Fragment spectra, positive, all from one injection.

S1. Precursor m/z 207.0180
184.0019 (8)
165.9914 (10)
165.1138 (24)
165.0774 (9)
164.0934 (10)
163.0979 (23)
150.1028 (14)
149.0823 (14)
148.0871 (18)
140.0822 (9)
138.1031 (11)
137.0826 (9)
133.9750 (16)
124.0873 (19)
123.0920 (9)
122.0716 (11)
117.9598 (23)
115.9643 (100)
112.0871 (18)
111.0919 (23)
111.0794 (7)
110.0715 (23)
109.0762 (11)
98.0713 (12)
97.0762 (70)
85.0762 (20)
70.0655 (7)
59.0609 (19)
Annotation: Reads as inorganic or metal-containing ion. This scan alone may not settle the call. RT = 8.3 min

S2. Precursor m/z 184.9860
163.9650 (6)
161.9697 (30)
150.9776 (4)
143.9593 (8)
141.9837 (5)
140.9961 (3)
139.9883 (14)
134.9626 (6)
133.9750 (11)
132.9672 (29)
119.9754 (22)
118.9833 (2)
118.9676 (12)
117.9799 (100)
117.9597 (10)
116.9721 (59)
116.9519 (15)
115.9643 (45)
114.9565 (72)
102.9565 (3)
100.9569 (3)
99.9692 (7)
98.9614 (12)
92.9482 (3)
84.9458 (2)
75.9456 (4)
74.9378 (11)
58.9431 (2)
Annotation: Reads as inorganic or metal-containing ion. RT = 8.3 min

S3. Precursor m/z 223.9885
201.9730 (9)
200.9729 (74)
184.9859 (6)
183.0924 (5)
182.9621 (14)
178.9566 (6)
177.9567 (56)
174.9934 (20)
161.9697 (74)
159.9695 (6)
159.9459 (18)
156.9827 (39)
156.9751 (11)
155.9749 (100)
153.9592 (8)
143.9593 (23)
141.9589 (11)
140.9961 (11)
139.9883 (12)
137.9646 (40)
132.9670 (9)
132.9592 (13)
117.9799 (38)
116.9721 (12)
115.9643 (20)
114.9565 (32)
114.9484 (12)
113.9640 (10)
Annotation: Reads as inorganic or metal-containing ion. RT = 8.3 min

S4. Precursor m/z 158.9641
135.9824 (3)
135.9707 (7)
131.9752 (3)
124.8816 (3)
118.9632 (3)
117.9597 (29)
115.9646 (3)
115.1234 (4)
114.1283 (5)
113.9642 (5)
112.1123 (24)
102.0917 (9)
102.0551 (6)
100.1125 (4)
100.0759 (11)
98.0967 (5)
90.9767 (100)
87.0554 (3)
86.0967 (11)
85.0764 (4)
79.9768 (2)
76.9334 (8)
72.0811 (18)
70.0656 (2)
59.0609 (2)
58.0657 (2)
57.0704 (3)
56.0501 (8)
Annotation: Reads as inorganic or metal-containing ion. RT = 8.3 min

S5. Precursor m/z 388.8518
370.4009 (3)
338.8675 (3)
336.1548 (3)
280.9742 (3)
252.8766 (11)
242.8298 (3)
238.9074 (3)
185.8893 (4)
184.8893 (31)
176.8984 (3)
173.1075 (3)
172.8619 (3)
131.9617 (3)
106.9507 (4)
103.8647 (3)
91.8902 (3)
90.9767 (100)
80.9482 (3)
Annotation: Reads as inorganic or metal-containing ion. This scan alone may not settle the call. RT = 8.3 min

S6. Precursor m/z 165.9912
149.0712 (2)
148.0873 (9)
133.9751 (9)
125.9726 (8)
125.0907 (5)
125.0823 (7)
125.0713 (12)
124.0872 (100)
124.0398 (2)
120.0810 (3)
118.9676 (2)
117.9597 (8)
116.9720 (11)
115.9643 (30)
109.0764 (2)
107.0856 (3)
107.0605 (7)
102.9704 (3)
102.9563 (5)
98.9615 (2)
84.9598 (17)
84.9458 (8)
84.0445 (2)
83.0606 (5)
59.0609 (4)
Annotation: Reads as inorganic or metal-containing ion. This scan alone may not settle the call. RT = 8.3 min

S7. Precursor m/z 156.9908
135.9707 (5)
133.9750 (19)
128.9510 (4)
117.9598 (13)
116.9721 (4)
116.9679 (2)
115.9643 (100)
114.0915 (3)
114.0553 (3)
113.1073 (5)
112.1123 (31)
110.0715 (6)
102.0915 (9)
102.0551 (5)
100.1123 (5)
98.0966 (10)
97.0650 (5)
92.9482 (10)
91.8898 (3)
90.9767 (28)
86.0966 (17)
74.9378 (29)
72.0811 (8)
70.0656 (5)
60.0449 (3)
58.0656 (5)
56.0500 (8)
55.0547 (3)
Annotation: Reads as inorganic or metal-containing ion. This scan alone may not settle the call. RT = 8.3 min

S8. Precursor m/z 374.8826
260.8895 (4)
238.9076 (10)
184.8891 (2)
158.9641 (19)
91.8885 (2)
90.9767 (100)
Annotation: Reads as inorganic or metal-containing ion. RT = 8.3 min

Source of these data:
Organism or sample type: Mus musculus
Mass spectrometer: Q Exactive
Run details: material: feces; treatment: mono-colonized with Collinsella aerofaciens
Data set: Mono-Colonized GF Reporter Mice
MassIVE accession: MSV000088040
